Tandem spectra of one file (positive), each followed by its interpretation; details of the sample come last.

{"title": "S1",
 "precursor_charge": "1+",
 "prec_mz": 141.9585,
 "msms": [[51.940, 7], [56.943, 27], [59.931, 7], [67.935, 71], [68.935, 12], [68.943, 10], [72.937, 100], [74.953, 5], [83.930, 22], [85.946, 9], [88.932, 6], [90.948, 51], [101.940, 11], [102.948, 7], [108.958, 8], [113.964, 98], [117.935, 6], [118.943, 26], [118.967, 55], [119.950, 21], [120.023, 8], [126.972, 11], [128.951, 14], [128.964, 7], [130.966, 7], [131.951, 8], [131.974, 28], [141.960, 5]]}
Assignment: Likely inorganic or metal-containing ion. Observed at 0.0 min.

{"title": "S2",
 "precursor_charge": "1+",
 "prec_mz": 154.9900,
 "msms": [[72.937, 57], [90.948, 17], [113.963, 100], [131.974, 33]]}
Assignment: Likely inorganic or metal-containing ion. Observed at 0.0 min.

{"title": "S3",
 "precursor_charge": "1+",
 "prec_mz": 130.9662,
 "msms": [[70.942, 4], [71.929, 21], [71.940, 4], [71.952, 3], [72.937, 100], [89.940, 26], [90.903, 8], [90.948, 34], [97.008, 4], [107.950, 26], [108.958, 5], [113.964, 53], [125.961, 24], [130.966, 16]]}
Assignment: Likely inorganic or metal-containing ion. Observed at 0.0 min.

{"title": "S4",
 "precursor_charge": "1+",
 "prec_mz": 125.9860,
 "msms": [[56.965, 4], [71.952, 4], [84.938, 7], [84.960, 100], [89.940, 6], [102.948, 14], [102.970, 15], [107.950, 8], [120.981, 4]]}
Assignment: Likely inorganic or metal-containing ion. Observed at 0.1 min.

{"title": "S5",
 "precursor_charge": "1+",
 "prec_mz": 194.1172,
 "msms": [[58.066, 16, "C3H8N+"], [107.049, 2, "C7H7O+"], [135.044, 55, "C8H7O2+"], [136.047, 2], [194.117, 100, "C11H16NO2+ (precursor)"]]}
Assignment: [M]+ of C11H16NO2; best candidate, uncertain: (4-carboxyphenyl)methyl-trimethylazanium, C[N+](C)(C)Cc1ccc(C(=O)O)cc1. Observed at 0.1 min.
Ranked candidates for C11H16NO2 [M]+: (4-carboxyphenyl)methyl-trimethylazanium, C[N+](C)(C)Cc1ccc(C(=O)O)cc1 58%; (3-carboxyphenyl)methyl-trimethylazanium, C[N+](C)(C)Cc1cccc(C(=O)O)c1 6%; something else 36%

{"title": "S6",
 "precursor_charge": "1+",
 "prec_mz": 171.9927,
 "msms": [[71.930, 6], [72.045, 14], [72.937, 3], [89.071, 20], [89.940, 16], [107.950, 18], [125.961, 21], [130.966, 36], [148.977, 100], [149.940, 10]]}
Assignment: Likely inorganic or metal-containing ion. Observed at 0.1 min.

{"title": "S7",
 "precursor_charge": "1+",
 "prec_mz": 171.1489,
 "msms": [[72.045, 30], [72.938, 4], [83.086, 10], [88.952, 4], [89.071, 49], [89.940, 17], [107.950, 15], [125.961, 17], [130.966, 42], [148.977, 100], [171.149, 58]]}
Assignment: Best ion formula, uncertain: C9H19N2O+. Much of the strong signal is not assigned to this ion. Observed at 0.2 min.

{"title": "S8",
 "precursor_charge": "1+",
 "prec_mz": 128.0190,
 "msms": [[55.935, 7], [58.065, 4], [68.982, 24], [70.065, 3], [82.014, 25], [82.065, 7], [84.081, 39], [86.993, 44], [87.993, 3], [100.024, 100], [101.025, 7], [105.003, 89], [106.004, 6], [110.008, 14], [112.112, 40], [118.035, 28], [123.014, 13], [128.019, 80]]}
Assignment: Reads as magnesium adduct ion (MgC3H6NO3+). Observed at 0.2 min.

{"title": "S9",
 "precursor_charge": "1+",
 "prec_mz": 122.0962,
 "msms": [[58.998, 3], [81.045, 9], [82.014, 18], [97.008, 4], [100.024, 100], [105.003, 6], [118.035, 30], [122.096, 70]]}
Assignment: Best ion formula, uncertain: C8H12N+. Much of the strong signal is not assigned to this ion. Observed at 0.2 min.

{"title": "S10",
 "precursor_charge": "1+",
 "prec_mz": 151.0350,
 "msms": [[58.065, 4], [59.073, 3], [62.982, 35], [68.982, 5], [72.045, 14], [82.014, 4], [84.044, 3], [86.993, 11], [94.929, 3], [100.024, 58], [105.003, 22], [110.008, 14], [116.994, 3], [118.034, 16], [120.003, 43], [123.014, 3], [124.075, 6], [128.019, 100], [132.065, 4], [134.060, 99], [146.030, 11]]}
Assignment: Reads as magnesium adduct ion (MgC5H7N2O2+). This scan alone may not settle the call. Observed at 0.2 min.

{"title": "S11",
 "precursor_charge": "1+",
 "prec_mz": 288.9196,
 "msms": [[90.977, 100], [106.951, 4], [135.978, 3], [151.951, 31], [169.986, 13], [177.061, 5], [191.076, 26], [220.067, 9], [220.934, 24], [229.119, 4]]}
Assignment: Likely inorganic or metal-containing ion. Observed at 0.2 min.

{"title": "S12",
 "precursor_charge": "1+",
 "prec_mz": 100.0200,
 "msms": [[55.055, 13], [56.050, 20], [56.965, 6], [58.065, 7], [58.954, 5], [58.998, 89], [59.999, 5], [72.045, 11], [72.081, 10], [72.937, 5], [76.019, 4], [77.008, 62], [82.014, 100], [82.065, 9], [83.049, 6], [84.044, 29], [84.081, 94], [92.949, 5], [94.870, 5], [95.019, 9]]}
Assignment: No formula scored well. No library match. Observed at 0.2 min.

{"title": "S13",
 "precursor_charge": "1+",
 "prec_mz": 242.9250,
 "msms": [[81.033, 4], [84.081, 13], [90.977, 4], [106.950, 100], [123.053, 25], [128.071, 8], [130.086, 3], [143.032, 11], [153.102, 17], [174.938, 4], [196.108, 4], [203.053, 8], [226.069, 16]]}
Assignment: Reads as salt cluster ion (C3HO4F3Na2K+). Observed at 0.2 min.

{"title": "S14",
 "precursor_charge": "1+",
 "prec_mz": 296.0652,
 "msms": [[86.096, 16, "C5H12N+"], [104.107, 100, "C5H14NO+ choline"], [236.992, 28, "C5H11KO6P+ from *CCOP(=O)([O-])OCC(O)CO"], [296.065, 27, "C8H20KNO6P+ (precursor)"]]}
Assignment: Likely Glycero-3-phosphocholine, C[N+](C)(C)CCOP(=O)([O-])OCC(O)CO (C8H20NO6P, [M+K]+). Observed at 0.3 min.
Ranked candidates for C8H20NO6P [M+K]+: Glycero-3-phosphocholine, C[N+](C)(C)CCOP(=O)([O-])OCC(O)CO 87%; something else 13%

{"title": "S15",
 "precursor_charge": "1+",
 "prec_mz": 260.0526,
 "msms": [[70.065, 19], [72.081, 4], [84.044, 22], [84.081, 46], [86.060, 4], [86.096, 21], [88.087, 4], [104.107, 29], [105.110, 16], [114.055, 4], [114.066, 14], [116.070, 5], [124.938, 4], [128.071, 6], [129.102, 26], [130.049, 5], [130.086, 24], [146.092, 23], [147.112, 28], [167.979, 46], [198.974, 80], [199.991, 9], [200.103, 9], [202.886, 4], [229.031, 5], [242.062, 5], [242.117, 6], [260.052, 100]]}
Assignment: Best ion formula, uncertain: C11H11NNaO5+. Another ion of the same compound would help confirm this. Observed at 0.3 min.

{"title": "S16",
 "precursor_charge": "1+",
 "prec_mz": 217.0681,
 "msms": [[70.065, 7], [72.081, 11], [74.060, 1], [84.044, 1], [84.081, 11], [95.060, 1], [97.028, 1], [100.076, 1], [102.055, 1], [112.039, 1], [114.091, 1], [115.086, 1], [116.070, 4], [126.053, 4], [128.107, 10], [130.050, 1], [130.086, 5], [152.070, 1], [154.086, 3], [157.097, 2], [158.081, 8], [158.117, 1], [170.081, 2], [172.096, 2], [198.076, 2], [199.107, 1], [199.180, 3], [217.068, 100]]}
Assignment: Small ions: 152.070 C8H10NO2+, 112.039 C5H6NO2+, 95.060 C5H7N2+, 84.044 C4H6NO+, 74.060 C3H8NO+, 70.065 C4H8N+. Commonly read as 70.065 (proline immonium), though other structures fit. No formula scored well. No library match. Observed at 0.3 min.

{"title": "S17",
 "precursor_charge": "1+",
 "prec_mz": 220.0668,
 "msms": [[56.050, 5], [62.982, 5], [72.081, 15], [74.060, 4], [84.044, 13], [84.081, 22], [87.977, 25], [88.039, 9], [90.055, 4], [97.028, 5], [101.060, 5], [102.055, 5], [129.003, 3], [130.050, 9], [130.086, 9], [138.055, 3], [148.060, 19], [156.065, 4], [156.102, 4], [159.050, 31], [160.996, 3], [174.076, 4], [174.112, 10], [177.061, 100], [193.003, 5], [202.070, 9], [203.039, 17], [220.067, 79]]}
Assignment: Precursor loses NH3 to 203.039, HNCO to 177.061. Small ions: 148.060 C5H10NO4+. No formula scored well. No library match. Observed at 0.3 min.

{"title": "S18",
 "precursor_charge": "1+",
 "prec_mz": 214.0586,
 "msms": [[55.055, 8, "C4H7+"], [62.982, 6], [69.034, 6, "C4H5O+"], [70.065, 86, "C4H8N+"], [72.081, 31, "C4H10N+"], [82.065, 73, "C5H8N+"], [83.061, 6, "C4H7N2+"], [84.081, 24, "C5H10N+"], [87.044, 13, "C4H7O2+"], [108.080, 5], [110.071, 18, "C5H8N3+"], [114.091, 5, "C6H12NO+"], [116.070, 15, "C5H10NO2+"], [123.092, 24], [125.071, 6, "C6H9N2O+"], [150.054, 6], [150.091, 33], [153.102, 6], [168.065, 17], [168.078, 6], [168.101, 100], [170.045, 5], [172.951, 5], [173.042, 6], [178.086, 6], [196.060, 20], [196.094, 7], [196.108, 18]]}
Assignment: Best ion formula, uncertain: C6H13KN3O3+. Observed at 0.3 min.
Ranked candidates for C6H13N3O3 [M+K]+: Citrulline, NC(=O)NCCCC(N)C(=O)O 18%; something else 82%

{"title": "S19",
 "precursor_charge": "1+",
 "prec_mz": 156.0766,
 "msms": [[83.060, 4], [93.045, 3], [95.060, 14, "C5H7N2+"], [110.071, 100, "C5H8N3+ histidine immonium"], [137.071, 10], [138.055, 12], [156.077, 15, "C6H10N3O2+ (precursor)"]]}
Assignment: Likely histidine, NC(Cc1c[nH]cn1)C(=O)O (C6H9N3O2, [M+H]+). Likely class: Carboxylic acids and derivatives. Observed at 0.3 min.
Ranked candidates for C6H9N3O2 [M+H]+: histidine, NC(Cc1c[nH]cn1)C(=O)O 83%; something else 17%

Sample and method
Source: Rattus
Mass spectrometer: Q Exactive
Preparation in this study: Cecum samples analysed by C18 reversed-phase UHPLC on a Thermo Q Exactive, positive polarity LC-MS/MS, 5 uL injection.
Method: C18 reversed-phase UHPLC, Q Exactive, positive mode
Material: cecum
Dataset: SEED - Rat Cecum
Tags: SEED, CMI, rat, cecum
Accession: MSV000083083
